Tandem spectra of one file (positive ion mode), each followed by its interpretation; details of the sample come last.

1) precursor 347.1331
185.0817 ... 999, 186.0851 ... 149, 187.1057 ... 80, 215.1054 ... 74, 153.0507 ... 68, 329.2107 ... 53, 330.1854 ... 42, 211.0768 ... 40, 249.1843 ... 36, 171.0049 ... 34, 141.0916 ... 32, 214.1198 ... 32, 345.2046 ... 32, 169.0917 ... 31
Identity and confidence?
Ion C15H23O9+, likely [M+H]+ of C15H22O9; structure open. RT 2.2 min.
Peak assignments: 215.1054 = C14H15O2+ | 185.0817 = C9H13O4+

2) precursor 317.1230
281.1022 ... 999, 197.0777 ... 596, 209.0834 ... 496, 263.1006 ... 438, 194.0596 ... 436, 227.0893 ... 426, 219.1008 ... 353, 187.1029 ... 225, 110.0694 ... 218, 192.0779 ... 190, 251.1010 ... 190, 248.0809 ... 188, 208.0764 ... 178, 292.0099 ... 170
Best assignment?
The ion is C14H21O8+. This scan alone may not settle the call. Some main peaks are unassigned, so the spectrum may be mixed. RT 2.2 min.

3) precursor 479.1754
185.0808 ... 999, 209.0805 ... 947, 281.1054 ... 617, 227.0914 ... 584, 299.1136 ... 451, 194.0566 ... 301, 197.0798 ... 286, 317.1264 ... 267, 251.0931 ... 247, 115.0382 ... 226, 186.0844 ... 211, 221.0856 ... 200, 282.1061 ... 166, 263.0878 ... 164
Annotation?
Likely Kelampayoside A, COc1cc(OC2OC(COC3OCC(O)(CO)C3O)C(O)C(O)C2O)cc(OC)c1OC or a close isomer (C20H30O13, [M+H]+). Class: Organooxygen compounds. RT 2.2 min.
Structure candidates for C20H30O13 [M+H]+, most likely first: 23% Kelampayoside A, COc1cc(OC2OC(COC3OCC(O)(CO)C3O)C(O)C(O)C2O)cc(OC)c1OC | 3% COc1cc(OC2OC(COC3OCC(O)C(O)C3O)C(O)C(O)C2O)cc(OC)c1OC | 74% none of these
Peak assignments: 299.1136 = C14H19O7+ | 251.0931 = C13H15O5+ | 227.0914 = C11H15O5+ | 209.0805 = C11H13O4+ | 197.0798 = C10H13O4+ | 185.0808 = C9H13O4+ | 115.0382 = C5H7O3+

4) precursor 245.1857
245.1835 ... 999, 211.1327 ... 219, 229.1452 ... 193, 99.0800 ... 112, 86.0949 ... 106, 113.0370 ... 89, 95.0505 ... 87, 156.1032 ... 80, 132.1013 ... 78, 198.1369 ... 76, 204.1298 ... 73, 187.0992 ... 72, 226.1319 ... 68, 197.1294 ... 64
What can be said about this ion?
The ion is C12H25N2O3+. This scan alone may not settle the call. RT 2.2 min.

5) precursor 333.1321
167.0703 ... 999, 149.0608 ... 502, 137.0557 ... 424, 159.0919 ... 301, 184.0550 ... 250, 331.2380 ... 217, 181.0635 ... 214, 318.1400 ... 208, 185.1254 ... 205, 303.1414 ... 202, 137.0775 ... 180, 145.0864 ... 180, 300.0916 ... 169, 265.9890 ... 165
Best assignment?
Tentative composition C18H21O6+. Some main peaks are unassigned, so the spectrum may be mixed. RT 2.3 min.

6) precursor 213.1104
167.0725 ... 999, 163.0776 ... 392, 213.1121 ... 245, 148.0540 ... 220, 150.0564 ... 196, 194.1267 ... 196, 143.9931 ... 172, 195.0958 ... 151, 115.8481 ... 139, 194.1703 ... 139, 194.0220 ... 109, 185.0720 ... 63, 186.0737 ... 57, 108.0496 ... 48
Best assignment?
The ion is C11H17O4+. This scan alone may not settle the call. Some main peaks are unassigned, so the spectrum may be mixed. RT 2.3 min.

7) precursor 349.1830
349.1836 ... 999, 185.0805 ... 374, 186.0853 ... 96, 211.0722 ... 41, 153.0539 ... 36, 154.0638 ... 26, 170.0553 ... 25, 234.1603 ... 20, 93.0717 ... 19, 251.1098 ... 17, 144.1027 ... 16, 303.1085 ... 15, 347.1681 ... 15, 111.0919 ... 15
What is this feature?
Tentatively heptaethylene glycol, OCCOCCOCCOCCOCCOCCOCCO (C14H30O8, [M+Na]+). Another ion of the same compound would help confirm this. RT 2.3 min.
Peak assignments: 349.1836 = C14H30NaO8+ precursor | 185.0805 = C9H13O4+ | 153.0539 = C8H9O3+

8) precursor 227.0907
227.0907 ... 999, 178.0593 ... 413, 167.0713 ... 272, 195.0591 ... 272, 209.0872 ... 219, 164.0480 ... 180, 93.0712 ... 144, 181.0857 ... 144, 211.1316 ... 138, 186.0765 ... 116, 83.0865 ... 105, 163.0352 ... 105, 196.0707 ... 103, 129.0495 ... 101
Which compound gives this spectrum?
The ion is C11H15O5+. This scan alone may not settle the call. RT 2.3 min.

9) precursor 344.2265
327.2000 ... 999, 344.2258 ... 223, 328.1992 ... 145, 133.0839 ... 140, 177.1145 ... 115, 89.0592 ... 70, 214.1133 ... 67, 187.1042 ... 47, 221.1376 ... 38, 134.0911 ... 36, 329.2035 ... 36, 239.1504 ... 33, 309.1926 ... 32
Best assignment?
Tentatively heptaethylene glycol, OCCOCCOCCOCCOCCOCCOCCO (C14H30O8, [M+NH4]+). This scan alone may not settle the call. RT 2.3 min.
Structure candidates for C14H30O8 [M+NH4]+, most likely first: 56% heptaethylene glycol, OCCOCCOCCOCCOCCOCCOCCO | 44% none of these
Peak assignments: 344.2258 = C14H34NO8+ precursor | 327.2000 = C14H31O8+ (loss of NH3) | 89.0592 = C4H9O2+

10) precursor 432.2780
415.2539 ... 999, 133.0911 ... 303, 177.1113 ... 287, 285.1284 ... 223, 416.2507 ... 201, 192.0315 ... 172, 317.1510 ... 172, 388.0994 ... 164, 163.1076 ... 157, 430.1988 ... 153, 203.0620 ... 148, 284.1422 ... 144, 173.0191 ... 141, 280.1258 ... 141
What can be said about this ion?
The ion is C18H42NO10+. This scan alone may not settle the call. RT 2.3 min.

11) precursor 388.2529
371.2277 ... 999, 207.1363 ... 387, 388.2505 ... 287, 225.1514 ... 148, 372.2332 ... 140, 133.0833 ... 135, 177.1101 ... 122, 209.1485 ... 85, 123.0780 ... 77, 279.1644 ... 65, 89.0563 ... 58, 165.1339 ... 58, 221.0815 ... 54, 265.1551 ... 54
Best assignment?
Likely Octaethylene glycol, OCCOCCOCCOCCOCCOCCOCCOCCO (C16H34O9, [M+NH4]+). Class: Organooxygen compounds. This scan alone may not settle the call. RT 2.4 min.
Structure candidates for C16H34O9 [M+NH4]+, most likely first: 85% Octaethylene glycol, OCCOCCOCCOCCOCCOCCOCCOCCO | 15% none of these
Peak assignments: 388.2505 = C16H38NO9+ precursor | 371.2277 = C16H35O9+ (loss of NH3) | 207.1363 = C13H19O2+

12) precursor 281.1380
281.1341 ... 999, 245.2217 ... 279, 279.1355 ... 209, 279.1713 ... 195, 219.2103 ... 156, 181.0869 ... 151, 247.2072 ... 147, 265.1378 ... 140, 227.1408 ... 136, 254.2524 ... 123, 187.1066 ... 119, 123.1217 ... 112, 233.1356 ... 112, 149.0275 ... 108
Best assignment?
Neutral losses: CH4S to 233.1356. RT 2.4 min.

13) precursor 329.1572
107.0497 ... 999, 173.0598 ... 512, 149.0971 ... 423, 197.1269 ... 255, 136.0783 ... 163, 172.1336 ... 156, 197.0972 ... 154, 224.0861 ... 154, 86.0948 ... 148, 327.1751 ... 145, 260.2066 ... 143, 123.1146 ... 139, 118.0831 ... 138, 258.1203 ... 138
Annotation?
Small ions: 149.0971 C10H13O+, 107.0497 C7H7O+. RT 2.4 min.

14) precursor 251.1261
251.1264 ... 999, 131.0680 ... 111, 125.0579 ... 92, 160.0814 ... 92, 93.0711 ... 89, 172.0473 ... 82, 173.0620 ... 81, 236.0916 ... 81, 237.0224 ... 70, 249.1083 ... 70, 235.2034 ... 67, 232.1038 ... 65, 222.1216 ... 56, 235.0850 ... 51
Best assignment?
Tentative composition C12H20NaO4+. This scan alone may not settle the call. RT 2.4 min.

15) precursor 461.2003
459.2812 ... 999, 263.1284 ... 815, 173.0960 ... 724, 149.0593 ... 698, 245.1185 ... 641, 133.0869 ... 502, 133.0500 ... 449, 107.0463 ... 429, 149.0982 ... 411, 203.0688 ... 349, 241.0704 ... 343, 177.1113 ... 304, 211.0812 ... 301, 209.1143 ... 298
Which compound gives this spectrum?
Tentative composition C21H33O11+. RT 2.4 min.
Structure candidates for C21H32O11 [M+H]+, most likely first: 14% CC(O)CCc1ccc(OC2OC(COC3OC(CO)C(O)C3O)C(O)C(O)C2O)cc1 | 9% CC(CCc1ccc(O)cc1)OC1OC(COC2OCC(O)(CO)C2O)C(O)C(O)C1O | 7% CC(CCc1ccc(O)cc1)OC1OC(COC2OC(CO)C(O)C2O)C(O)C(O)C1O | 5% CC(CCc1ccc(O)cc1)OC1OC(COC2OCC(O)C(O)C2O)C(O)C(O)C1O | 65% none of these
Peak assignments: 263.1284 = C15H19O4+ | 245.1185 = C15H17O3+ | 241.0704 = C11H13O6+ | 211.0812 = C7H15O7+ | 203.0688 = C12H11O3+ | 177.1113 = C8H17O4+ | 173.0960 = C12H13O+ | 149.0593 = C9H9O2+ | 133.0869 = C6H13O3+ | 133.0500 = C5H9O4+

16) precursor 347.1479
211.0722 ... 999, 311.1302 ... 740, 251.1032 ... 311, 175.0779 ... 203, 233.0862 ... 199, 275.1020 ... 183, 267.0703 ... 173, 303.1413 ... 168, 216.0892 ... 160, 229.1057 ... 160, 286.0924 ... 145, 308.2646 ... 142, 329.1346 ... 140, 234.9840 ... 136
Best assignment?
The ion is C19H23O6+. This scan alone may not settle the call. Some main peaks are unassigned, so the spectrum may be mixed. RT 2.5 min.

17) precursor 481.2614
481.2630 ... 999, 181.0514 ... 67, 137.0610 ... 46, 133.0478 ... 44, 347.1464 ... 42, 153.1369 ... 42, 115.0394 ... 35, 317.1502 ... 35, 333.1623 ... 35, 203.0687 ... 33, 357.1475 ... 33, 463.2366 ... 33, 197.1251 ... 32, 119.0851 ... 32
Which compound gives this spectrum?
The ion is C20H42NaO11+. Another ion of the same compound would help confirm this. RT 2.5 min.

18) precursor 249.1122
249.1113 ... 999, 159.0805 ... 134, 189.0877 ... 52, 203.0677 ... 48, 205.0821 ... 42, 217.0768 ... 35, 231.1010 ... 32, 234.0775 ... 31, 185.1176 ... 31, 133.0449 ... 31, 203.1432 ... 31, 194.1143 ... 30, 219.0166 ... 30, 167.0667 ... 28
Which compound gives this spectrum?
Tentative composition C14H17O4+. RT 2.5 min.

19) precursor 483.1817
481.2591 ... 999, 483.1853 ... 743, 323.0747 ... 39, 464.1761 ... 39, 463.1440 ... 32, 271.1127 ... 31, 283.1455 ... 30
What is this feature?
The ion is C21H32NaO11+. Another ion of the same compound would help confirm this. RT 2.5 min.

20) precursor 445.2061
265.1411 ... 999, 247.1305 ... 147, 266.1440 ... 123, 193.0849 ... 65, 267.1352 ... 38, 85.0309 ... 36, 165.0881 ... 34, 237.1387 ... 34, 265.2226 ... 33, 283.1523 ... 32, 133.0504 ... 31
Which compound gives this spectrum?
Ion C21H33O10+, likely [M+H]+ of C21H32O10; structure open. RT 2.5 min.
Structure candidates for C21H32O10 [M+H]+, most likely first: 14% dihydrophaseic acid 4-O-glucoside, CC(C=CC1(O)C2(C)COC1(C)CC(OC1OC(CO)C(O)C(O)C1O)C2)=CC(=O)O | 86% none of these
Peak assignments: 265.1411 = C15H21O4+ | 247.1305 = C15H19O3+ | 193.0849 = C11H13O3+

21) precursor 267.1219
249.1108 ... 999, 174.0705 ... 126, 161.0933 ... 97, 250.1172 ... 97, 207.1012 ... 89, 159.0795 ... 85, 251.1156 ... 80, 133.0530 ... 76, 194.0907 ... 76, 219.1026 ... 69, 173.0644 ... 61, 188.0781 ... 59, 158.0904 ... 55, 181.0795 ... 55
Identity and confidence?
Tentative composition C14H19O5+. RT 2.5 min.
Peak assignments: 249.1108 = C14H17O4+ (loss of H2O) | 219.1026 = C13H15O3+ (loss of CH4O2) | 207.1012 = C12H15O3+ (loss of C2H4O2) | 159.0795 = C11H11O+

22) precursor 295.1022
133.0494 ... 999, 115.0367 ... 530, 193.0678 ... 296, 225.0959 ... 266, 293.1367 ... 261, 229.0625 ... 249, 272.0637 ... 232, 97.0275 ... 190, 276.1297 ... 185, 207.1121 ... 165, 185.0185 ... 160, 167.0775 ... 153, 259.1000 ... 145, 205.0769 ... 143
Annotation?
The ion is C11H19O9+. Some main peaks are unassigned, so the spectrum may be mixed. RT 2.6 min.

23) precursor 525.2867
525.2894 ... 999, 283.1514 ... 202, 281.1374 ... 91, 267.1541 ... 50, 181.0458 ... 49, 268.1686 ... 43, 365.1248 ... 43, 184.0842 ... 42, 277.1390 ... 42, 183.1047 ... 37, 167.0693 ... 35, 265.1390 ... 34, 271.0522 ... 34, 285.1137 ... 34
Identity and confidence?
The ion is C22H46NaO12+. Another ion of the same compound would help confirm this. RT 2.6 min.

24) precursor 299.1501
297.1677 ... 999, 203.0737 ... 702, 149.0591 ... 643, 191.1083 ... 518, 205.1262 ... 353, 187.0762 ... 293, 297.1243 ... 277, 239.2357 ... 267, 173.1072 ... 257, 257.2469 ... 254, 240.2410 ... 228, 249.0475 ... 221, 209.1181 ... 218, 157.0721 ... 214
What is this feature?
Tentative composition C15H23O6+. This scan alone may not settle the call. Some main peaks are unassigned, so the spectrum may be mixed. RT 2.6 min.

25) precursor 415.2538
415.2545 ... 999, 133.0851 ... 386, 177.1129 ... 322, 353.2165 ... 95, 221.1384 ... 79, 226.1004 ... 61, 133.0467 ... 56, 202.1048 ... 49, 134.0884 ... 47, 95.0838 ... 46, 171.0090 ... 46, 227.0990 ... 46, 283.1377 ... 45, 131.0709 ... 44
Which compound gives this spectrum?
Tentatively Nonaethylene glycol, OCCOCCOCCOCCOCCOCCOCCOCCOCCO (C18H38O10, [M+H]+). RT 2.6 min.
Structure candidates for C18H38O10 [M+H]+, most likely first: 60% Nonaethylene glycol, OCCOCCOCCOCCOCCOCCOCCOCCOCCO | 6% OCCOCCOCCOCC(COCCO)COCCOCCOCCO | 5% OCCOCCOCCOCCOCCOCC(O)CCC(CO)(CO)CO | 29% none of these
Peak assignments: 415.2545 = C18H39O10+ precursor | 353.2165 = C16H33O8+ (loss of C2H6O2) | 283.1377 = C11H23O8+ | 221.1384 = C10H21O5+ | 177.1129 = C8H17O4+ | 133.0851 = C6H13O3+ | 131.0709 = C6H11O3+

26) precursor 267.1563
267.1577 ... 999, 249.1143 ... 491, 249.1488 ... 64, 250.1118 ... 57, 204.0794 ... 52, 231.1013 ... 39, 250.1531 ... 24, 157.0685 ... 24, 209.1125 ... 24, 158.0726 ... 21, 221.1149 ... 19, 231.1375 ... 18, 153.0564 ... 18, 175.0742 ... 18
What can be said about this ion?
Tentative composition C15H23O4+. This scan alone may not settle the call. RT 2.6 min.

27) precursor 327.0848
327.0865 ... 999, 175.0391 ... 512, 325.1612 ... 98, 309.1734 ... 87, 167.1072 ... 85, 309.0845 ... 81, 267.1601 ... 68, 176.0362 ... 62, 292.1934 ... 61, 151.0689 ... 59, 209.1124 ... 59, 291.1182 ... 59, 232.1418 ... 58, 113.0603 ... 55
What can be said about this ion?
Tentative composition C18H15O6+. RT 2.6 min.

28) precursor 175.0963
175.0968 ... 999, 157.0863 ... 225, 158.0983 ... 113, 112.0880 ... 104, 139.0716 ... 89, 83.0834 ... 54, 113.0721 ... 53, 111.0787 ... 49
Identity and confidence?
The ion is C8H15O4+. This scan alone may not settle the call. RT 2.6 min.

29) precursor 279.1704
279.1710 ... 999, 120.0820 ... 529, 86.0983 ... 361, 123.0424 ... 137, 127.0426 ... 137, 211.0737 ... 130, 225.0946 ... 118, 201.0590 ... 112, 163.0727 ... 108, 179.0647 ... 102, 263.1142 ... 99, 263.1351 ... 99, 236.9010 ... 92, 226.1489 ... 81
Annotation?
Ion C15H23N2O3+, likely [M+H]+ of C15H22N2O3; structure open. RT 2.7 min.

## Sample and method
Species: Homo sapiens
MS platform: maXis
Preparation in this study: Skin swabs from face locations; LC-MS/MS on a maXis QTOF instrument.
Material: facial skin swab
Time: day 1, 24 hours after first use
Treatment: Colgate facial cleanser
Dataset: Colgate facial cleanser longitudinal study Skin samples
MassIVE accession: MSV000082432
